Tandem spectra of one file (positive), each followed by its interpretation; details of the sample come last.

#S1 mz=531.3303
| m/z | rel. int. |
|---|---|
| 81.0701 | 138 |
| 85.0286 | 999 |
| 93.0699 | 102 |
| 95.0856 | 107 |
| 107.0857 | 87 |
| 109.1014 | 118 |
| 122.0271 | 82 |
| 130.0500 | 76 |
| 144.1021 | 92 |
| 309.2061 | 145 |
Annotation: C29H48NaO7+; most likely C29H48O7 as [M+Na]+. No structure assigned. Class: Prenol lipids. This ion alone may not settle the call. Elutes at 244 s.
Annotated peaks: 81.0701 C6H9+ | 85.0286 C4H5O2+ | 93.0699 C7H9+ | 95.0856 C7H11+ | 107.0857 C8H11+ | 109.1014 C8H13+ | 309.2061 C18H29O4+

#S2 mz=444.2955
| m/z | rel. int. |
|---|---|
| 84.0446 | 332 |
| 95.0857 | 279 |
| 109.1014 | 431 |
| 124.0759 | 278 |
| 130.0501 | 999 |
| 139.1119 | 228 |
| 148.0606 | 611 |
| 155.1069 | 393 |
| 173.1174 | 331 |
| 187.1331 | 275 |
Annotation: [M+H]+ of C23H41NO7; a weak lead is 2-(17-carboxyheptadecanoylamino)pentanedioic acid, O=C(O)CCCCCCCCCCCCCCCCC(=O)NC(CCC(=O)O)C(=O)O or something close to it. A better scan would help confirm this. Elutes at 235 s.
Candidates for C23H41NO7 [M+H]+, with the chance of each: 2-(17-carboxyheptadecanoylamino)pentanedioic acid, O=C(O)CCCCCCCCCCCCCCCCC(=O)NC(CCC(=O)O)C(=O)O (0.14) | O=C(O)CCC(NC(=O)CCCCCCCC1OC1CCCCCCCCO)C(=O)O (in silico) (0.04) | CCCCCCC(O)CC1OC1CCCCCCCC(=O)NC(CCC(=O)O)C(=O)O (in silico) (0.04) | other (0.78)
Annotated peaks: 84.0446 C4H6NO+ | 95.0857 C7H11+ | 109.1014 C8H13+ | 124.0759 C7H10NO+ | 130.0501 C5H8NO3+ | 139.1119 C9H15O+ | 148.0606 C5H10NO4+ | 155.1069 C9H15O2+ | 173.1174 C9H17O3+ | 187.1331 C10H19O3+

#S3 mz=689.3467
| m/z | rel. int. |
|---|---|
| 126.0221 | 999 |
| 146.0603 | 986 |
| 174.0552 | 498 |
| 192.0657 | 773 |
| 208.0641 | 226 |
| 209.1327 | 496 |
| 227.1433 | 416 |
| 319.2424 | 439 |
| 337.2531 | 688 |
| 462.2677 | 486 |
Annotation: Tentative composition C36H53N2O9S+. Elutes at 246 s.
Annotated peaks: 126.0221 C2H8NO3S+ | 146.0603 C9H8NO+ | 174.0552 C10H8NO2+ | 192.0657 C10H10NO3+ | 208.0641 C7H14NO4S+ | 227.1433 C16H19O+ | 462.2677 C26H40NO4S+

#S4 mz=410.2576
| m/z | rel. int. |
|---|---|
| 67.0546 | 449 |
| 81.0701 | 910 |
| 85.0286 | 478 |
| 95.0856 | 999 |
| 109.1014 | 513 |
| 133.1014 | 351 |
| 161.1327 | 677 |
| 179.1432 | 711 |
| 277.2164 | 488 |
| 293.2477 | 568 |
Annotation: Ranked ion formulas (unconfirmed): C19H40NO6S+ 0.47. Low-mass fragments fit 161.1327 C12H17+, 133.1014 C10H13+, 109.1014 C8H13+, 95.0856 C7H11+, 85.0286 C4H5O2+, 81.0701 C6H9+, 67.0546 C5H7+. Elutes at 237 s.

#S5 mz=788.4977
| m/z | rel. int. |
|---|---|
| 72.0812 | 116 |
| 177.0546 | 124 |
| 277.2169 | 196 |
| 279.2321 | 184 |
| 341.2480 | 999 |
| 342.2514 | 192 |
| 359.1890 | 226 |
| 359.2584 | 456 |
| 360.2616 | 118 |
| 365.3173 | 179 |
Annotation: Low-mass fragments fit 72.0812 C4H10N+. Elutes at 231 s.

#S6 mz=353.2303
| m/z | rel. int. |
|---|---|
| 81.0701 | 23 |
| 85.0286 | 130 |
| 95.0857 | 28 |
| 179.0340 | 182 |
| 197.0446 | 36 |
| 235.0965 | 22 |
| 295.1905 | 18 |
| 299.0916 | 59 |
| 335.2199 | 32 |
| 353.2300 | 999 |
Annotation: C18H34NaO5+; most likely C18H34O5 as [M+Na]+. No structure assigned. Elutes at 240 s.

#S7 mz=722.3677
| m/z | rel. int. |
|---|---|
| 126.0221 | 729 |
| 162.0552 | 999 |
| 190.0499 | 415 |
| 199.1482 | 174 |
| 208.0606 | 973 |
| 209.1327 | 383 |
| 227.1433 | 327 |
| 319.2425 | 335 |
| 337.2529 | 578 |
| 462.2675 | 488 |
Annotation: Unassigned. Elutes at 234 s.

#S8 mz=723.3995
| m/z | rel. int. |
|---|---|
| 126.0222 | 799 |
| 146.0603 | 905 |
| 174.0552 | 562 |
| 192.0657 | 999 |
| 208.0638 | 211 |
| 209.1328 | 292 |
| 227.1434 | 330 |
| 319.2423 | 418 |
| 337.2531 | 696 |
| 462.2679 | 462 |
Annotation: No confident match or formula. Elutes at 246 s.

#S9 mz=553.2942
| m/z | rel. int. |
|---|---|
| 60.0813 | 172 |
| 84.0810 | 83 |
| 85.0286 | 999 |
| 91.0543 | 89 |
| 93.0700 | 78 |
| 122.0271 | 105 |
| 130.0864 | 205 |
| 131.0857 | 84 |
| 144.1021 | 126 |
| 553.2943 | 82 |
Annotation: Ranked ion formulas (unconfirmed): C28H45N2O7S+ 0.41. Low-mass fragments fit 144.1021 C7H14NO2+, 131.0857 C10H11+, 130.0864 C6H12NO2+, 93.0700 C7H9+, 91.0543 C7H7+, 85.0286 C4H5O2+, 84.0810 C5H10N+, 60.0813 C3H10N+. Elutes at 234 s.

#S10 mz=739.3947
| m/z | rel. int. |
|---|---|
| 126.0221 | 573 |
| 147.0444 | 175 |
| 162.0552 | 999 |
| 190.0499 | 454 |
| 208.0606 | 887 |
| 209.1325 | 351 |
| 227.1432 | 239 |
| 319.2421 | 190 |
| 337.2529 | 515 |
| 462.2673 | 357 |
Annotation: Unassigned. Elutes at 236 s.

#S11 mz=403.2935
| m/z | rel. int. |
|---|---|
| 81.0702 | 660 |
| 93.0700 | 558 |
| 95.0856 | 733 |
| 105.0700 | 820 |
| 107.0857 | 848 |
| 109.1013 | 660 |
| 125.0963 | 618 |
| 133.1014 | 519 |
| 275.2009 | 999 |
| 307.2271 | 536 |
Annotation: Tentative composition C22H40N2NaO3+. This ion alone may not settle the call. Elutes at 241 s.
Annotated peaks: 81.0702 C6H9+ | 93.0700 C7H9+ | 95.0856 C7H11+ | 105.0700 C8H9+ | 107.0857 C8H11+ | 109.1013 C8H13+ | 125.0963 C8H13O+ | 133.1014 C10H13+ | 275.2009 C18H27O2+ | 307.2271 C19H31O3+ (C3H9N2Na lost)

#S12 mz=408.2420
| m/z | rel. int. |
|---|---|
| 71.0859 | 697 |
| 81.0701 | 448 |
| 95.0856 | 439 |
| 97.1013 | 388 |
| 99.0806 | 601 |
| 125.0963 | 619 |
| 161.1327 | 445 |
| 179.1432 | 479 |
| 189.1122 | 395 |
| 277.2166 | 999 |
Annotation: Ranked ion formulas (unconfirmed): C19H38NO6S+ 0.87. If C19H38NO6S+: peaks explained: 277.2166 C18H29O2+, 189.1122 C9H17O4+, 179.1432 C12H19O+, 161.1327 C12H17+, 125.0963 C8H13O+, 99.0806 C6H11O+, 97.1013 C7H13+, 95.0856 C7H11+, 81.0701 C6H9+, 71.0859 C5H11+. Elutes at 241 s.

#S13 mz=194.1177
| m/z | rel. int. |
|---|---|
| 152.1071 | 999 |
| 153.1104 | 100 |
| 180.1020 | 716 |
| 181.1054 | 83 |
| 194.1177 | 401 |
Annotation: Tentatively fusaric acid methyl ester, CCCCc1ccc(C(=O)OC)nc1 (C11H15NO2, [M+H]+). Class: Pyridines and derivatives. Elutes at 236 s.
Candidates for C11H15NO2 [M+H]+, with the chance of each: fusaric acid methyl ester, CCCCc1ccc(C(=O)OC)nc1 (0.54) | other (0.46)
Annotated peaks: 152.1071 C9H14NO+ (C2H2O lost) | 180.1020 C10H14NO2+ (CH2 lost) | 194.1177 precursor

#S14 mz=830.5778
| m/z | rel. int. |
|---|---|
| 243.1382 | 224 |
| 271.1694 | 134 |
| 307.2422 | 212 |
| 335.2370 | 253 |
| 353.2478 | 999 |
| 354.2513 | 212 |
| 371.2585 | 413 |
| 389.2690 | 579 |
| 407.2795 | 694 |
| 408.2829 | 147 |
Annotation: Likely 3-Dehydrocholic acid, CC(CCC(=O)O)C1CCC2C3C(O)CC4CC(=O)CCC4(C)C3CC(O)C12C or a close isomer (C24H38O5, [2M+NH4]+). Class: Steroids and steroid derivatives. This ion alone may not settle the call. Elutes at 233 s.
Annotated peaks: 243.1382 C16H19O2+ | 271.1694 C18H23O2+ | 307.2422 C23H31+ | 335.2370 C24H31O+ | 353.2478 C24H33O2+ | 371.2585 C24H35O3+ | 389.2690 C24H37O4+ | 407.2795 C24H39O5+

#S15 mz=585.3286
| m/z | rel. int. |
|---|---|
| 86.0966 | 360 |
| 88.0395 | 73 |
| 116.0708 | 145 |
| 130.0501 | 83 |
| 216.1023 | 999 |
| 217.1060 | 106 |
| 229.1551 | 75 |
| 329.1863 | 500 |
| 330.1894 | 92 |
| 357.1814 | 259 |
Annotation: Ranked ion formulas (unconfirmed): C31H45N4O7+ 0.22. Low-mass fragments fit 130.0501 C5H8NO3+, 116.0708 C5H10NO2+, 88.0395 C3H6NO2+, 86.0966 C5H12N+. Elutes at 242 s.

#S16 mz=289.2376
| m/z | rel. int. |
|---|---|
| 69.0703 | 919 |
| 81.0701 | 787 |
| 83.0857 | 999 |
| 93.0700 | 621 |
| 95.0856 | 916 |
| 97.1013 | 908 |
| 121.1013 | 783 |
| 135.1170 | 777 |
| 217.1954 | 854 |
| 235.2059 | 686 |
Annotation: C16H33O4+; most likely C16H32O4 as [M+H]+. No structure assigned. Class: Fatty Acyls. Elutes at 230 s.
Candidates for C16H32O4 [M+H]+, with the chance of each: 10,16-dihydroxyhexadecanoic acid, O=C(O)CCCCCCCCC(O)CCCCCCO (0.13) | 9,16-dihydroxy-palmitic acid, O=C(O)CCCCCCCC(O)CCCCCCCO (0.05) | 11,16-dihydroxyhexadecanoic acid, O=C(O)CCCCCCCCCC(O)CCCCCO (0.03) | other (0.79)
Annotated peaks: 69.0703 C5H9+ | 81.0701 C6H9+ | 83.0857 C6H11+ | 93.0700 C7H9+ | 95.0856 C7H11+ | 97.1013 C7H13+ | 135.1170 C10H15+ | 217.1954 C16H25+ (H8O4 lost) | 235.2059 C16H27O+ (3 H2O lost)

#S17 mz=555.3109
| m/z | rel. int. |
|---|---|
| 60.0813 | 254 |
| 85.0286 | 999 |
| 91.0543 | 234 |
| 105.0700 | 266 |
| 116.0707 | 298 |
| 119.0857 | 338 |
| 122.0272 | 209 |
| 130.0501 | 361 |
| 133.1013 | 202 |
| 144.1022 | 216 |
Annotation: Ranked ion formulas (unconfirmed): C28H47N2O7S+ 0.48. Low-mass fragments fit 144.1022 C7H14NO2+, 133.1013 C10H13+, 130.0501 C5H8NO3+, 119.0857 C9H11+, 116.0707 C5H10NO2+, 105.0700 C8H9+, 91.0543 C7H7+, 85.0286 C4H5O2+, 60.0813 C3H10N+. Elutes at 239 s.

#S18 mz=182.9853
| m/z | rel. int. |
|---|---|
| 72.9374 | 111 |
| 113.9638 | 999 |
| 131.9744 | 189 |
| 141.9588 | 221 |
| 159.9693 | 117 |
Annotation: Likely inorganic or metal-containing ion. Elutes at 240 s.

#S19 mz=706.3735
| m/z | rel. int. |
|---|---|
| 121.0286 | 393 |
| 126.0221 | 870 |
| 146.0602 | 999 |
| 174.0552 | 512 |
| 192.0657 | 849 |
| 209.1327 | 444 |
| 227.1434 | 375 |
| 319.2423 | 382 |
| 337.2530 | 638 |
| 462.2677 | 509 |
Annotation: Tentative composition C36H56N3O9S+. Elutes at 245 s.
Annotated peaks: 121.0286 C7H5O2+ | 126.0221 C2H8NO3S+ | 146.0602 C9H8NO+ | 174.0552 C10H8NO2+ | 192.0657 C10H10NO3+ | 227.1434 C16H19O+ | 462.2677 C26H40NO4S+

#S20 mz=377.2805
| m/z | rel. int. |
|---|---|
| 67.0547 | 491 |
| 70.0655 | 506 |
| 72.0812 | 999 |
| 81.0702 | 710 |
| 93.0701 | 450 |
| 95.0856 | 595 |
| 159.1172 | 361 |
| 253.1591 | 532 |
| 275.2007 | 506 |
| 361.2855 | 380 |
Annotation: Tentative composition C22H37N2O3+. A better scan would help confirm this. Elutes at 243 s.
Annotated peaks: 67.0547 C5H7+ | 70.0655 C4H8N+ | 72.0812 C4H10N+ | 81.0702 C6H9+ | 93.0701 C7H9+ | 95.0856 C7H11+ | 159.1172 C12H15+ | 275.2007 C18H27O2+

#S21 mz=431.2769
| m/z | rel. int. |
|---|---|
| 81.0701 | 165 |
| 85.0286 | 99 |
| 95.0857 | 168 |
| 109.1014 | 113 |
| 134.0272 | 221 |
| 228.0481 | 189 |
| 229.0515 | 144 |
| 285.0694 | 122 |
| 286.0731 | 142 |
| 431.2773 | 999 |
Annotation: C24H40NaO5+; most likely C24H40O5 as [M+Na]+. No structure assigned. Class: Steroids and steroid derivatives. Elutes at 235 s.
Annotated peaks: 81.0701 C6H9+ | 85.0286 C4H5O2+ | 95.0857 C7H11+ | 109.1014 C8H13+ | 431.2773 precursor

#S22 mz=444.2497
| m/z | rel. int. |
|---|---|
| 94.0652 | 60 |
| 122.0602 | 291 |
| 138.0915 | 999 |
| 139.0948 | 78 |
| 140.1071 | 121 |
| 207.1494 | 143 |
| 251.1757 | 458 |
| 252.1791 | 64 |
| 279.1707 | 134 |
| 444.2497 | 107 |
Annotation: Ranked ion formulas (unconfirmed): C24H34N3O5+ 0.72. Top candidate: [M+H]+ of C24H33N3O5. If C24H34N3O5+: peaks explained: 279.1707 C15H23N2O3+, 251.1757 C14H23N2O2+, 207.1494 C12H19N2O+, 140.1071 C8H14NO+, 138.0915 C8H12NO+, 122.0602 C7H8NO+, 94.0652 C6H8N+. Elutes at 238 s.

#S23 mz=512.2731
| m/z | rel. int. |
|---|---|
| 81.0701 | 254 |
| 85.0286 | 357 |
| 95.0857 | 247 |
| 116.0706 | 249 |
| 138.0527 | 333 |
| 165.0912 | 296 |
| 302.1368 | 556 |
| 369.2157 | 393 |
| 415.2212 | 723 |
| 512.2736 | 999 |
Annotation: C26H39N3NaO6+; most likely C26H39N3O6 as [M+Na]+. No structure assigned. Class: Carboxylic acids and derivatives. This ion alone may not settle the call. Elutes at 236 s.
Annotated peaks: 81.0701 C6H9+ | 85.0286 C4H5O2+ | 95.0857 C7H11+ | 116.0706 C5H10NO2+ | 138.0527 C5H9NNaO2+ | 165.0912 C10H13O2+ | 302.1368 C15H21NNaO4+ | 369.2157 C20H30N2NaO3+ | 415.2212 C21H32N2NaO5+ (C5H7NO lost) | 512.2736 precursor

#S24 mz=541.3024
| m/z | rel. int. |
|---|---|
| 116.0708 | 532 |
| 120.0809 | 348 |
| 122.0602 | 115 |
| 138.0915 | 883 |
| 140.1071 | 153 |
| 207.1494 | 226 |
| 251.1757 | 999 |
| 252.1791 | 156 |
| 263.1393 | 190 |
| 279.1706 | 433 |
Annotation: C29H41N4O6+; most likely C29H40N4O6 as [M+H]+. No structure assigned. Elutes at 237 s.
Annotated peaks: 116.0708 C5H10NO2+ | 120.0809 C8H10N+ | 122.0602 C7H8NO+ | 138.0915 C8H12NO+ | 140.1071 C8H14NO+ | 207.1494 C12H19N2O+ | 251.1757 C14H23N2O2+ | 263.1393 C14H19N2O3+ | 279.1706 C15H23N2O3+

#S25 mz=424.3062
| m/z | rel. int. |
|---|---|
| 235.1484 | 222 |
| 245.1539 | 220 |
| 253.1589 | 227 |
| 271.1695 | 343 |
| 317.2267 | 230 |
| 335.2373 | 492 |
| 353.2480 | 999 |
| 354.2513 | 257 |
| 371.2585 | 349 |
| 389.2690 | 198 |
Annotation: Tentatively 7-Ketodeoxycholic acid, CC(CCC(=O)O)C1CCC2C3C(=O)CC4CC(O)CCC4(C)C3CC(O)C12C (C24H38O5, [M+NH4]+). Class: Steroids and steroid derivatives. Elutes at 231 s.
Candidates for C24H38O5 [M+NH4]+, with the chance of each: 7-Ketodeoxycholic acid, CC(CCC(=O)O)C1CCC2C3C(=O)CC4CC(O)CCC4(C)C3CC(O)C12C (0.67) | other (0.33)
Annotated peaks: 335.2373 C24H31O+ (H11NO4 lost) | 353.2480 C24H33O2+ (H9NO3 lost) | 371.2585 C24H35O3+ (2 H2O + NH3 lost) | 389.2690 C24H37O4+ (H2O + NH3 lost)

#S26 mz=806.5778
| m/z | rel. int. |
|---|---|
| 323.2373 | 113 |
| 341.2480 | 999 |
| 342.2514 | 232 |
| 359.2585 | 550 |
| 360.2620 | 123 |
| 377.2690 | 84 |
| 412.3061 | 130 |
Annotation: Likely Norcholic acid, CC(CC(=O)O)C1CCC2C3C(O)CC4CC(O)CCC4(C)C3CC(O)C12C or a close isomer (C23H38O5, [2M+NH4]+). This ion alone may not settle the call. Elutes at 230 s.
Annotated peaks: 323.2373 C23H31O+ | 341.2480 C23H33O2+ | 359.2585 C23H35O3+ | 377.2690 C23H37O4+ | 412.3061 C23H42NO5+

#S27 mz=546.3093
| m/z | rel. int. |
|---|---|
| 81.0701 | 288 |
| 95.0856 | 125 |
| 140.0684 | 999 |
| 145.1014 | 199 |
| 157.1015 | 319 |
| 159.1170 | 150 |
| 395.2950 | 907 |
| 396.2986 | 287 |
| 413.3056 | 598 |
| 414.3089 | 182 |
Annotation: Tentative composition C27H48NO8S+. A better scan would help confirm this. Elutes at 246 s.

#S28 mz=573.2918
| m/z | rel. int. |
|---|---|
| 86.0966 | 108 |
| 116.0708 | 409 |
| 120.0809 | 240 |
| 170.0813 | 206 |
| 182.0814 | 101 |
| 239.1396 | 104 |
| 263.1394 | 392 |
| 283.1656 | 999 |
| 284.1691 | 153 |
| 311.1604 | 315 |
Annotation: Low-mass fragments fit 170.0813 C8H12NO3+, 120.0809 C8H10N+, 116.0708 C5H10NO2+, 86.0966 C5H12N+. Elutes at 235 s.

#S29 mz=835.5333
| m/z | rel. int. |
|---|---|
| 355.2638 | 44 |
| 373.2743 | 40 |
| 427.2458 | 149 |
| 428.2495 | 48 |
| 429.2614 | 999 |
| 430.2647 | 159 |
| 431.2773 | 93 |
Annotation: Tentative composition C48H76NaO10+. Class: Steroids and steroid derivatives. Elutes at 233 s.
Annotated peaks: 355.2638 C24H35O2+ | 373.2743 C24H37O3+ | 427.2458 C24H36NaO5+ | 429.2614 C24H38NaO5+ | 431.2773 C24H40NaO5+

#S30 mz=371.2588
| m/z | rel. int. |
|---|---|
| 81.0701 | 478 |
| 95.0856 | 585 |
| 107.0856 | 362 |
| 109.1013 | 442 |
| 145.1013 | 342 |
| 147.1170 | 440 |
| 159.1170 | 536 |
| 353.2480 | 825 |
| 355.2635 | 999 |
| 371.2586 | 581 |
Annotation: Neutral losses: H2O to 353.2480. Low-mass fragments fit 159.1170 C12H15+, 147.1170 C11H15+, 145.1013 C11H13+, 109.1013 C8H13+, 107.0856 C8H11+, 95.0856 C7H11+, 81.0701 C6H9+. Elutes at 234 s.

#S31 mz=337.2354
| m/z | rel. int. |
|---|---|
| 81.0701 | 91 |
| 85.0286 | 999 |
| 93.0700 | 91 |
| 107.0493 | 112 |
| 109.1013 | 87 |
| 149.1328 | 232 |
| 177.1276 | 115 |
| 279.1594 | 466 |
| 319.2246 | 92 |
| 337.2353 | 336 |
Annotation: Tentative composition C18H34NaO4+. This ion alone may not settle the call. Elutes at 243 s.
Annotated peaks: 81.0701 C6H9+ | 85.0286 C4H5O2+ | 93.0700 C7H9+ | 107.0493 C7H7O+ | 109.1013 C8H13+ | 149.1328 C11H17+ | 177.1276 C12H17O+ | 319.2246 C18H32NaO3+ (H2O lost) | 337.2353 precursor

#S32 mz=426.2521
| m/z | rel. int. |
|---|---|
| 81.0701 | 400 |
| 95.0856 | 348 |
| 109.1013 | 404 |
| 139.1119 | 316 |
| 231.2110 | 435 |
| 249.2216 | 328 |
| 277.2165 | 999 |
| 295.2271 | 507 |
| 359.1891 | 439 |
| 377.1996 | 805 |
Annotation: C19H40NO7S+; most likely C19H36O7S as [M+NH4]+. No structure assigned. Elutes at 241 s.
Annotated peaks: 81.0701 C6H9+ | 95.0856 C7H11+ | 109.1013 C8H13+ | 139.1119 C9H15O+ | 231.2110 C17H27+ | 249.2216 C17H29O+ | 277.2165 C18H29O2+ | 295.2271 C18H31O3+ | 359.1891 C18H31O5S+ (CH9NO2 lost) | 377.1996 C18H33O6S+ (CH7NO lost)

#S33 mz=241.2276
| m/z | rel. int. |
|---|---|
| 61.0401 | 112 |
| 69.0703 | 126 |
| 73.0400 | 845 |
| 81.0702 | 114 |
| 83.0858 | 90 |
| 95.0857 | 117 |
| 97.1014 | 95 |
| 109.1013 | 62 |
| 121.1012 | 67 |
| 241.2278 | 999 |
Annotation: Tentative composition C14H29N2O+. Elutes at 244 s.
Annotated peaks: 69.0703 C5H9+ | 73.0400 C2H5N2O+ | 81.0702 C6H9+ | 83.0858 C6H11+ | 95.0857 C7H11+ | 97.1014 C7H13+ | 109.1013 C8H13+ | 241.2278 precursor

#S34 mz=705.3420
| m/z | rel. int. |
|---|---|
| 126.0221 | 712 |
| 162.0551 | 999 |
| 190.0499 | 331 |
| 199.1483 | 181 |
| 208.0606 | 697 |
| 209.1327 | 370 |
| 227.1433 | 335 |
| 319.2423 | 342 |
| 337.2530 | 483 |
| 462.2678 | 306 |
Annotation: Ranked ion formulas (unconfirmed): C36H53N2O10S+ 0.27. Elutes at 234 s.

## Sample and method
Species: Mus musculus
Acquired on: Q Exactive
Preparation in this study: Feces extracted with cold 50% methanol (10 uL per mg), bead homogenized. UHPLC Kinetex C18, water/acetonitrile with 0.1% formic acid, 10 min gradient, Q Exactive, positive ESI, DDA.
Material: feces
Method: C18 positive mode DDA Q Exactive
Dataset: Maternal Infant Mouse Antibiotics
